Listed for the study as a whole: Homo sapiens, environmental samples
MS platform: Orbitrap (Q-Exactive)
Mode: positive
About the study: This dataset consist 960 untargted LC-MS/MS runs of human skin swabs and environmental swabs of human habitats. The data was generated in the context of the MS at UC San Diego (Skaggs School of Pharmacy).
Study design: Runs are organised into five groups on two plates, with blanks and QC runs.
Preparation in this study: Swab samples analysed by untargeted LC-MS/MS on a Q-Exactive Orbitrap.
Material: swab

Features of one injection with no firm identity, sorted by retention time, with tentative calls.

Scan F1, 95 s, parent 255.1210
255.1204 100 = precursor; 183.0994 83 = C8H16NaO3+; 109.0650 33 = C7H9O+; 99.0446 32 = C5H7O2+; 135.0806 28 = C9H11O+; 95.0861 23 = C7H11+; 95.0496 22 = C6H7O+; 98.9848 21; 123.0807 21; 237.1113 21 = C11H18NaO4+; 111.0808 20 = C7H11O+; 125.0599 20 = C7H9O2+; 121.0665 18; 153.0910 17 = C9H13O2+; 97.0655 15 = C6H9O+; 93.0704 15 = C7H9+; 149.0961 15 = C10H13O+; 191.1067 15; 107.0862 14 = C8H11+; 81.0704 14 = C6H9+; 123.0444 14 = C7H7O2+; 219.1377 14; 239.0625 13; 210.0794 13; 219.1047 13; 177.0932 13; 139.0770 13; 119.0873 12
Interpretation: Tentative composition C11H20NaO5+. This ion alone may not settle the call. Confidence 0.79.

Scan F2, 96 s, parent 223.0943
223.0941 100 = precursor; 99.0445 3 = C5H7O2+; 123.0807 2; 207.1006 2; 149.0961 2 = C10H13O+; 107.0859 2 = C8H11+; 207.1378 2; 95.0495 2 = C6H7O+; 205.0843 2 = C10H14NaO3+; 165.0912 2 = C10H13O2+; 109.0652 2 = C7H9O+; 119.0856 1 = C9H11+; 121.1012 1 = C9H13+; 111.0807 1 = C7H11O+; 177.0911 1; 121.0652 1 = C8H9O+; 93.0703 1 = C7H9+; 147.0822 1; 135.0807 1 = C9H11O+; 95.0860 1 = C7H11+; 97.0653 1 = C6H9O+; 137.0960 1 = C9H13O+; 161.0959 1; 137.0599 1 = C8H9O2+; 147.1170 1; 163.1122 1; 115.0392 1 = C5H7O3+; 105.0703 1 = C8H9+
Interpretation: Tentative composition C10H16NaO4+. Confidence 0.69.

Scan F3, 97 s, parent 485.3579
102.0918 100 = C5H12NO+; 485.3585 73 = precursor; 302.1960 15 = C15H28NO5+; 123.1170 10 = C9H15+; 103.0951 6; 184.1693 5 = C11H22NO+; 84.0814 5 = C5H10N+ tetrahydropyridinium (piperidine type); 128.1070 5 = C7H14NO+; 85.0290 3; 285.1671 3; 303.1996 2; 81.0705 2
Interpretation: [M+H]+ of C26H48N2O6, probably CC1(C)CC(OC(=O)CCC(=O)OC2CC(C)(C)N(CCO)C(C)(C)C2)CC(C)(C)N1CCO. Class: Piperidines. Confidence 0.72.
Structure candidates for C26H48N2O6 [M+H]+, most likely first: CC1(C)CC(OC(=O)CCC(=O)OC2CC(C)(C)N(CCO)C(C)(C)C2)CC(C)(C)N1CCO, p=0.72; CCON1C(C)(C)CC(OC(=O)CCC(=O)OC2CC(C)(C)N(OCC)C(C)(C)C2)CC1(C)C, p=0.04; something else, p=0.24

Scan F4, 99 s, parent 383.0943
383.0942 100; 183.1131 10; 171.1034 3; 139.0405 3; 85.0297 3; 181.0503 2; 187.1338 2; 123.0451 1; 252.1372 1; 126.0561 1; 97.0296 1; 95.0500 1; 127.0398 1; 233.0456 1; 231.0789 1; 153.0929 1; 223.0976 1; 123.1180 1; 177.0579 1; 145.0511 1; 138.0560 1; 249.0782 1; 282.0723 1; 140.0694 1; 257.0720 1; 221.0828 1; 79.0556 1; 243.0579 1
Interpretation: Tentative composition C15H20NaO10+. This scan alone may not settle the call.

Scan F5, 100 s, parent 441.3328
102.0918 100 = C5H12NO+; 441.3324 63 = precursor; 140.1435 12 = C9H18N+; 173.0212 11; 123.1170 9 = C9H15+; 84.0815 8 = C5H10N+; 139.0391 5 = C7H7O3+; 103.0962 5; 258.1739 4; 128.1086 4; 123.0455 4; 116.0721 4; 173.0941 3; 184.1722 2
Interpretation: Ion C24H45N2O5+, likely [M+H]+ of C24H44N2O5; structure open. Class: Piperidines. Confidence 0.88.
Structure candidates for C24H44N2O5 [M+H]+, most likely first: CC1(C)CC(OC(=O)CCC(=O)OC2CC(C)(C)N(CCO)C(C)(C)C2)CC(C)(C)N1 (in silico), p=0.16; something else, p=0.84

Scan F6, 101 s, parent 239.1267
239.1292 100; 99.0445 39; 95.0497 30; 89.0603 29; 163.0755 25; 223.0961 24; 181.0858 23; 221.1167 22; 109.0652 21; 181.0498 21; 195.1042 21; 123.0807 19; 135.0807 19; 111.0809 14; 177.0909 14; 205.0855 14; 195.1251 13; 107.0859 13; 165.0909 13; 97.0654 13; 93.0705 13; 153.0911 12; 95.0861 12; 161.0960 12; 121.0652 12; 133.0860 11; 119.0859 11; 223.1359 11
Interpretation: Precursor loses H2O to 221.1167. Candidate ion formulas, none certain: C13H19O4+ 0.85. The first would be C13H18O4 as [M+H]+. Under C13H19O4+: assigned ions: 223.0961 C12H15O4+, 221.1167 C13H17O3+, 205.0855 C12H13O3+, 181.0858 C10H13O3+, 181.0498 C9H9O4+, 177.0909 C11H13O2+, 165.0909 C10H13O2+, 163.0755 C10H11O2+, 161.0960 C11H13O+, 153.0911 C9H13O2+, 135.0807 C9H11O+, 133.0860 C6H13O3+, 121.0652 C8H9O+, 119.0859 C9H11+, 111.0809 C7H11O+, 109.0652 C7H9O+, 107.0859 C8H11+, 99.0445 C5H7O2+, 97.0654 C6H9O+, 95.0861 C7H11+, 95.0497 C6H7O+, 93.0705 C7H9+, 89.0603 C4H9O2+. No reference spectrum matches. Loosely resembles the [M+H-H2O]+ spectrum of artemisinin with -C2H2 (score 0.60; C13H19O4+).

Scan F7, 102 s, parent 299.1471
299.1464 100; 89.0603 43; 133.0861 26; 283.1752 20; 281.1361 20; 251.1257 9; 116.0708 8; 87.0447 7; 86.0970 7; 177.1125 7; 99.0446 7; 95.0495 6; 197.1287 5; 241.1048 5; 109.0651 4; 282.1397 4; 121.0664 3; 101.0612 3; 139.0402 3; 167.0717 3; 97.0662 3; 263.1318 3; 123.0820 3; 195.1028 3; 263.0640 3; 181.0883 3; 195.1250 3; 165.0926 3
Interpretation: Precursor loses H2O to 281.1361. By mass alone: 116.0708 C5H10NO2+, 109.0651 C7H9O+, 99.0446 C5H7O2+, 95.0495 C6H7O+, 89.0603 C4H9O2+, 87.0447 C4H7O2+, 86.0970 C5H12N+. Possible markers: 89.0603 (polyethylene glycol unit), 86.0970 (leucine or isoleucine immonium). No confident formula. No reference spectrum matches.

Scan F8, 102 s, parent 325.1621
325.1618 100 = precursor; 307.1513 10 = C15H24NaO5+; 85.0289 6 = C4H5O2+; 87.0446 3 = C4H7O2+; 181.0518 3; 280.1703 2; 267.1246 2; 309.1723 2; 145.0514 2; 308.1592 2; 109.0662 2; 137.0614 2; 89.0611 2; 95.0507 1; 99.0453 1; 307.1195 1; 123.0450 1 = C7H7O2+; 167.0714 1 = C9H11O3+; 127.0401 1 = C6H7O3+; 139.0404 1; 97.0292 1 = C5H5O2+; 123.0816 1; 181.0991 1; 127.0766 1; 135.0819 1; 81.0709 1 = C6H9+; 175.0987 1; 133.0870 1 = C6H13O3+
Interpretation: Tentative composition C15H26NaO6+. Confidence 0.84.

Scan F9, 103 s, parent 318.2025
200.1030 100 = C8H14N3O3+; 116.0709 58 = C5H10NO2+; 85.0402 27 = C3H5N2O+; 318.2022 25 = precursor; 159.0765 20 = C6H11N2O3+; 300.1915 19 = C14H26N3O4+; 182.0925 16; 113.0713 13 = C5H9N2O+; 137.0710 12 = C7H9N2O+; 201.1064 11; 282.1811 7 = C14H24N3O3+; 183.0765 4; 115.0869 4 = C5H11N2O+; 203.1391 4; 301.1961 4; 117.0745 4; 261.1307 3; 114.0553 3; 165.0662 3; 185.1284 2; 142.1228 2; 167.1178 2; 139.0391 2
Interpretation: Tentative composition C14H28N3O5+. Confidence 0.61.

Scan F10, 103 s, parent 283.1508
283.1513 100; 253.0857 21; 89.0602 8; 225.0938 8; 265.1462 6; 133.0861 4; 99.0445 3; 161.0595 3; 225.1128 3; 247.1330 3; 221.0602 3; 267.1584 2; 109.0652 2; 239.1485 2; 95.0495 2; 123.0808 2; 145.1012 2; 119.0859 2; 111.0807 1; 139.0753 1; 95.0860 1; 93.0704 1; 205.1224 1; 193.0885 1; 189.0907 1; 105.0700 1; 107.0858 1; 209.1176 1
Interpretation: Tentative composition C13H24NaO5+.

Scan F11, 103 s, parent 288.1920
123.0443 100 = C7H7O2+; 271.1649 72 = C13H23N2O4+; 225.1597 58 = C12H21N2O2+; 139.0389 42 = C7H7O3+; 135.0441 27 = C8H7O2+; 163.0389 25; 113.0712 24 = C5H9N2O+; 151.0390 15 = C8H7O3+; 253.1547 14 = C13H21N2O3+; 272.1682 13; 140.1070 12 = C8H14NO+; 182.1541 9 = C11H20NO+; 226.1633 9; 111.0443 8 = C6H7O2+; 288.1908 6 = precursor; 205.0493 6; 124.0479 5; 227.1757 5 = C12H23N2O2+; 95.0495 5 = C6H7O+; 254.1364 5; 86.0606 5 = C4H8NO+; 259.0595 4; 115.0868 4; 187.0389 4; 149.0232 3; 127.0392 3; 159.0440 3; 231.0653 3
Interpretation: Ion C13H26N3O4+, likely [M+H]+ of C13H25N3O4; structure open. Class: Carboxylic acids and derivatives. Confidence 0.87.
Structure candidates for C13H25N3O4 [M+H]+, most likely first: Citrulline-C7:0, CCCCCCC(=O)NC(CCCNC(N)=O)C(=O)O (in silico), p=0.10; something else, p=0.90

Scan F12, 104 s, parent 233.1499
233.1496 100 = precursor; 85.0402 42 = C3H5N2O+; 154.1226 35 = C9H16NO+; 172.1332 22 = C9H18NO2+; 157.0860 20 = C8H13O3+; 199.0965 15; 115.0506 15 = C4H7N2O2+; 139.0754 13 = C8H11O2+; 95.0860 13 = C7H11+; 98.0241 12 = C4H4NO2+; 155.1067 11 = C9H15O2+; 111.0808 9 = C7H11O+; 174.1489 8 = C9H20NO2+; 83.0861 8 = C6H11+; 97.0661 7; 109.1016 6 = C8H13+; 185.0807 6; 95.0498 6 = C6H7O+; 103.0505 6 = C3H7N2O2+; 156.1383 6 = C9H18NO+; 155.1279 5; 81.0705 5 = C6H9+; 93.0702 5 = C7H9+; 211.0552 5; 183.0678 4; 109.0650 4 = C7H9O+; 197.1311 4; 137.0978 4
Interpretation: Ion C10H21N2O4+, likely [M+H]+ of C10H20N2O4; structure open. Confidence 0.79.

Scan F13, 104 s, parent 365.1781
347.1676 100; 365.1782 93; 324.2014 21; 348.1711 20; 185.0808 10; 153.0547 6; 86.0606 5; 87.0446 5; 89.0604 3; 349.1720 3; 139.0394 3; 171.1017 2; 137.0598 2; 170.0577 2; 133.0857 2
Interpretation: Precursor loses H2O to 347.1676. By mass alone: 86.0606 C4H8NO+. Candidate ion formulas, none certain: C20H29O4S+ 0.32. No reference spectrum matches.

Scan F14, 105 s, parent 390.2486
149.0234 100 = C8H5O3+; 102.0918 83 = C5H12NO+; 390.2485 39 = precursor; 123.1170 13 = C9H15+; 161.0597 12 = C10H9O2+; 167.0340 10 = C8H7O4+; 185.0808 8 = C9H13O4+; 193.0858 6 = C11H13O3+; 150.0267 6; 139.0391 6 = C7H7O3+; 103.0951 5; 137.0598 5 = C8H9O2+; 244.1084 4; 81.0705 4 = C6H9+; 128.1071 4; 84.0814 4; 133.0649 3; 123.0443 3; 146.1175 3; 184.1699 3; 189.0759 3
Interpretation: Ion C19H36NO7+, likely [M+H]+ of C19H35NO7; structure open. Confidence 0.78.
Structure candidates for C19H35NO7 [M+H]+, most likely first: CC1(C)CC(OC(=O)CCC(=O)OCCOCCO)CC(C)(C)N1CCO (in silico), p=0.13; something else, p=0.87

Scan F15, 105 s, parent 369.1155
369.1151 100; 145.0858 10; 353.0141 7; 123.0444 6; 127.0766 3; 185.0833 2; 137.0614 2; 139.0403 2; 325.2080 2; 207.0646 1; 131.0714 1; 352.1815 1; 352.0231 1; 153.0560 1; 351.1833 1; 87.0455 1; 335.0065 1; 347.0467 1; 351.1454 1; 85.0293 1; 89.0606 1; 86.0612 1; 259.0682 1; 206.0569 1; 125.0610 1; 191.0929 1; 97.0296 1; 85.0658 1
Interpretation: By mass alone: 131.0714 C6H11O3+, 123.0444 C7H7O2+, 89.0606 C4H9O2+, 85.0658 C5H9O+, 85.0293 C4H5O2+. No confident formula. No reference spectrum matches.

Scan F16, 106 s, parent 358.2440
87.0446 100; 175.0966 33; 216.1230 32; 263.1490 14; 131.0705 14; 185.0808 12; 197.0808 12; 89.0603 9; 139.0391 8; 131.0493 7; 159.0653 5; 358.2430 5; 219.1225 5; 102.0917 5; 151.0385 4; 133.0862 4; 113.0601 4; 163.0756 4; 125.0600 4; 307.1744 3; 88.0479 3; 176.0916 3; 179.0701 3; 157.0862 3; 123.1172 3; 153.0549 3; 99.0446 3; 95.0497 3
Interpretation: By mass alone: 89.0603 C4H9O2+, 87.0446 C4H7O2+. No confident formula. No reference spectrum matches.

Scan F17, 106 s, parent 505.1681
203.0526 100 = C6H12NaO6+; 505.1677 72 = precursor; 139.0390 28 = C7H7O3+; 185.0809 25 = C9H13O4+; 123.0442 16 = C7H7O2+; 137.0599 16 = C8H9O2+; 325.1037 14 = C17H18NaO5+; 291.0861 12 = C15H15O6+; 204.0561 8; 165.0547 8 = C9H9O3+; 153.0564 6; 181.0517 4; 147.0458 4; 251.0949 4; 326.1117 2
Interpretation: [M+Na]+ of C23H30O11; a weak lead is Hovetrichoside A, COc1cc(C(CO)C(OC2OC(CO)C(O)C(O)C2O)c2ccc(O)c(OC)c2)ccc1O or something close to it. Class: Stilbenes. Confidence 0.61.
Structure candidates for C23H30O11 [M+Na]+, most likely first: Hovetrichoside A, COc1cc(C(CO)C(OC2OC(CO)C(O)C(O)C2O)c2ccc(O)c(OC)c2)ccc1O, p=0.61; something else, p=0.39

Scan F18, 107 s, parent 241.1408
241.1410 100 = precursor; 181.0840 28 = C8H14NaO3+; 99.0445 16 = C5H7O2+; 109.0652 16 = C7H9O+; 95.0497 14 = C6H7O+; 123.0807 11; 107.0859 11 = C8H11+; 102.0918 10; 207.1378 8; 125.0963 8 = C8H13O+; 165.0910 8; 149.0962 8 = C10H13O+; 97.0652 7 = C6H9O+; 135.0804 7 = C9H11O+; 81.0705 7 = C6H9+; 223.0957 6; 143.1068 6 = C8H15O2+; 123.1171 6 = C9H15+; 139.0753 6 = C8H11O2+; 101.0602 6 = C5H9O2+; 195.1044 6; 177.0913 5; 93.0703 5 = C7H9+; 137.0962 5 = C9H13O+; 85.0654 5 = C5H9O+; 167.1071 5 = C10H15O2+; 95.0861 5 = C7H11+; 153.0910 5 = C9H13O2+
Interpretation: Tentative composition C11H22NaO4+. Confidence 0.59.

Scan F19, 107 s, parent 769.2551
139.0390 100 = C7H7O3+; 185.0808 80 = C9H13O4+; 123.0442 48 = C7H7O2+; 291.0859 41 = C15H15O6+; 165.0546 22 = C9H9O3+; 147.0440 13 = C9H7O2+; 153.0546 10 = C8H9O3+; 186.0842 9; 140.0423 8; 292.0894 8; 207.0650 7 = C11H11O4+; 151.0390 4; 124.0475 3; 273.0755 3; 170.0573 3; 263.0910 3; 169.0496 2; 163.0387 2; 197.0806 2; 281.1022 2
Interpretation: Tentative composition C35H45O19+. Confidence 0.67.
